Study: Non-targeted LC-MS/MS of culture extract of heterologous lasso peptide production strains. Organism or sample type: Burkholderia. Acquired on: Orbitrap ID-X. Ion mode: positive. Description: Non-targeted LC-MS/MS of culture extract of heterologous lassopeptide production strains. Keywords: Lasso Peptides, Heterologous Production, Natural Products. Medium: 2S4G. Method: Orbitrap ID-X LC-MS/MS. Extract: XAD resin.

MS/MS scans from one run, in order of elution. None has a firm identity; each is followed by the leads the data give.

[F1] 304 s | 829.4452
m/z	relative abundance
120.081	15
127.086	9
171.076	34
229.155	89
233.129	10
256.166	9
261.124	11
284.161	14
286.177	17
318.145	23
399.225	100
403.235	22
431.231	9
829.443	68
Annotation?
Likely formula C40H60N8O11 ([M+H]+, ion C40H61N8O11+). A better scan would help confirm this. Confidence 0.71.
Peak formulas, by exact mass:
- m/z 120.081 C8H10N+
- m/z 171.076 C7H11N2O3+
- m/z 229.155 C11H21N2O3+
- m/z 233.129 C13H17N2O2+
- m/z 256.166 C12H22N3O3+
- m/z 261.124 C14H17N2O3+
- m/z 829.443 C40H61N8O11+ (precursor)

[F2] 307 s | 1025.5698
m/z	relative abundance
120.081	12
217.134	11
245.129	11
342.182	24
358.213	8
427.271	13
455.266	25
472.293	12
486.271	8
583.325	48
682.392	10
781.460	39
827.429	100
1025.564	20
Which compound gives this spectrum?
Best ion formula, uncertain: C50H77N10O13+. Confidence 0.55.
Peak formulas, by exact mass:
- m/z 120.081 C8H10N+
- m/z 217.134 C13H17N2O+
- m/z 245.129 C14H17N2O2+
- m/z 342.182 C19H24N3O3+
- m/z 358.213 C20H28N3O3+
- m/z 427.271 C24H35N4O3+
- m/z 1025.564 C50H77N10O13+ (precursor)

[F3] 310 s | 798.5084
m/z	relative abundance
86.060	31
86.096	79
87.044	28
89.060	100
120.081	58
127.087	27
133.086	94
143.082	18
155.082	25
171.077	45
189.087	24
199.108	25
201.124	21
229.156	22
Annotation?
Fragments with one fitting formula: 171.077 C7H11N2O3+, 143.082 C6H11N2O2+, 133.086 C6H13O3+, 120.081 C8H10N+, 89.060 C4H9O2+, 87.044 C4H7O2+, 86.096 C5H12N+, 86.060 C4H8NO+. Possible markers: 133.086 (polyethylene glycol unit), 120.081 (phenylalanine immonium), 89.060 (polyethylene glycol unit).

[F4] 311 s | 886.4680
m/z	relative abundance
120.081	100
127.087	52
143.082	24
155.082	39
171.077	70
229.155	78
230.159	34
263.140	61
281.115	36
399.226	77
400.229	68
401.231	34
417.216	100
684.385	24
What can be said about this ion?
Fragments with one fitting formula: 171.077 C7H11N2O3+, 143.082 C6H11N2O2+, 120.081 C8H10N+. Possible markers: 120.081 (phenylalanine immonium).

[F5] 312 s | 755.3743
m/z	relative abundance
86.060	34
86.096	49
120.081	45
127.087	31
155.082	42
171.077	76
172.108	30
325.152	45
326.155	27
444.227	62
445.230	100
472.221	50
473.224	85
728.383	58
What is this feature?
Fragments with one fitting formula: 172.108 C7H14N3O2+, 171.077 C7H11N2O3+, 120.081 C8H10N+, 86.096 C5H12N+, 86.060 C4H8NO+. Possible markers: 120.081 (phenylalanine immonium), 86.096 (leucine or isoleucine immonium).

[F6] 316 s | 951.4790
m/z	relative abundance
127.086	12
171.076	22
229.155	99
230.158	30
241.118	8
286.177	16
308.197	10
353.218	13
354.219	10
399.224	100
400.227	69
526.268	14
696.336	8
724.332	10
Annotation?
Fragments with one fitting formula: 171.076 C7H11N2O3+.

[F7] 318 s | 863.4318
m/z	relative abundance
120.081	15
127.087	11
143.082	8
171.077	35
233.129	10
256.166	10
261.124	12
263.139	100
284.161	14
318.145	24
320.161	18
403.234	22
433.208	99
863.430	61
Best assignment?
Likely formula C43H58N8O11 ([M+H]+, ion C43H59N8O11+). A better scan would help confirm this. Confidence 0.84.
Peak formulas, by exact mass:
- m/z 120.081 C8H10N+
- m/z 143.082 C6H11N2O2+
- m/z 171.077 C7H11N2O3+
- m/z 233.129 C13H17N2O2+
- m/z 256.166 C12H22N3O3+
- m/z 261.124 C14H17N2O3+
- m/z 263.139 C14H19N2O3+
- m/z 863.430 C43H59N8O11+ (precursor)

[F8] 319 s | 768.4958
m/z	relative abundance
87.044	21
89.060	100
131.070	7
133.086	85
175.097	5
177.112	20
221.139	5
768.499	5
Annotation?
Likely formula C34H70O17 ([M+NH4]+, ion C34H74NO17+). Confidence 0.89.
Peak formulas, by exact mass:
- m/z 87.044 C4H7O2+
- m/z 89.060 C4H9O2+
- m/z 131.070 C6H11O3+
- m/z 133.086 C6H13O3+
- m/z 175.097 C8H15O4+
- m/z 177.112 C8H17O4+
- m/z 221.139 C10H21O5+
- m/z 768.499 C34H74NO17+ (precursor)
Ranked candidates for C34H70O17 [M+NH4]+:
- CCC(CO)(COCCOCCOCCOCCOCCOCCOCCO)COCCOCCOCCOCCOCCOCCOCCO (in silico) (0.07)
- CCC(COCCOCCOCCOCCO)(COCCOCCOCCOCCOCCO)COCCOCCOCCOCCOCCO (in silico) (0.04)
- none of these (0.89)

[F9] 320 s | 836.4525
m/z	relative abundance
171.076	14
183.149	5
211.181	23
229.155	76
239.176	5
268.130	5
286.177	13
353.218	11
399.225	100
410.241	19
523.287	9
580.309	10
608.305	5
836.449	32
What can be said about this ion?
Fragments with one fitting formula: 171.076 C7H11N2O3+.

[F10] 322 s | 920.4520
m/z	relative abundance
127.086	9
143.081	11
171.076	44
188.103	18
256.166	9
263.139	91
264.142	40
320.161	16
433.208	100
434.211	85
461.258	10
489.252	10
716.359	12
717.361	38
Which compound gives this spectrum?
Best ion formula, uncertain: C45H62N9O12+. Confidence 0.71.
Peak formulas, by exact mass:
- m/z 143.081 C6H11N2O2+
- m/z 171.076 C7H11N2O3+
- m/z 188.103 C7H14N3O3+
- m/z 256.166 C12H22N3O3+
- m/z 263.139 C14H19N2O3+

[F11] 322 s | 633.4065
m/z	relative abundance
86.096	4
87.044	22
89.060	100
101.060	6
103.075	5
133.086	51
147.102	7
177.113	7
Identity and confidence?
Best ion formula, uncertain: C29H61O14+. Confidence 0.72.
Peak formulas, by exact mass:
- m/z 87.044 C4H7O2+
- m/z 89.060 C4H9O2+
- m/z 101.060 C5H9O2+
- m/z 103.075 C5H11O2+
- m/z 133.086 C6H13O3+
- m/z 147.102 C7H15O3+
- m/z 177.113 C8H17O4+

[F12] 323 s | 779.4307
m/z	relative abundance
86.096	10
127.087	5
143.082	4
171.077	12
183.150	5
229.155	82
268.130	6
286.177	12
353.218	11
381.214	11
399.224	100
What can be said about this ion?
Fragments with one fitting formula: 171.077 C7H11N2O3+, 86.096 C5H12N+.

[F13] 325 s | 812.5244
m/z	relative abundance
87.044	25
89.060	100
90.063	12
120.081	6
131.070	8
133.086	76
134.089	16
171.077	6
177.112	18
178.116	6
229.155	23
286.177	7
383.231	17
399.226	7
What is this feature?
Likely formula C36H74O18 ([M+NH4]+, ion C36H78NO18+). A better scan would help confirm this. Confidence 0.84.
Peak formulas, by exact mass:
- m/z 87.044 C4H7O2+
- m/z 89.060 C4H9O2+
- m/z 131.070 C6H11O3+
- m/z 133.086 C6H13O3+
- m/z 177.112 C8H17O4+
- m/z 383.231 C20H33NO6+•
Ranked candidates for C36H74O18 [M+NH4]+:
- CCC(COCCOCCOCCOCCOCCO)(COCCOCCOCCOCCOCCO)COCCOCCOCCOCCOCCO (0.29)
- CCC(COCCOCCOCCOCCO)(COCCOCCOCCOCCO)COCCOCCOCCOCCOCCOCCOCCO (in silico) (0.04)
- CCC(CO)(COCCOCCOCCOCCOCCOCCOCCO)COCCOCCOCCOCCOCCOCCOCCOCCO (in silico) (0.03)
- none of these (0.64)

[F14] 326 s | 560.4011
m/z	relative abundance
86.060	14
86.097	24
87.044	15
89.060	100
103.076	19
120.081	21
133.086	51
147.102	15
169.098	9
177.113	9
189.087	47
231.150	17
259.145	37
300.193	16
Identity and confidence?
Best ion formula, uncertain: C26H58NO11+. A better scan would help confirm this. Confidence 0.70.
Peak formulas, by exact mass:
- m/z 87.044 C4H7O2+
- m/z 89.060 C4H9O2+
- m/z 103.076 C5H11O2+
- m/z 133.086 C6H13O3+
- m/z 147.102 C7H15O3+
- m/z 177.113 C8H17O4+

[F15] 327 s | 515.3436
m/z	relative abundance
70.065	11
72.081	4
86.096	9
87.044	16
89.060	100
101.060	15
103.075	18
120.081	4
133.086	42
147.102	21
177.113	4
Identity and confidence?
Fragments with one fitting formula: 147.102 C7H15O3+, 133.086 C6H13O3+, 103.075 C5H11O2+, 101.060 C5H9O2+, 89.060 C4H9O2+, 87.044 C4H7O2+, 86.096 C5H12N+, 70.065 C4H8N+. Possible markers: 133.086 (polyethylene glycol unit), 89.060 (polyethylene glycol unit).
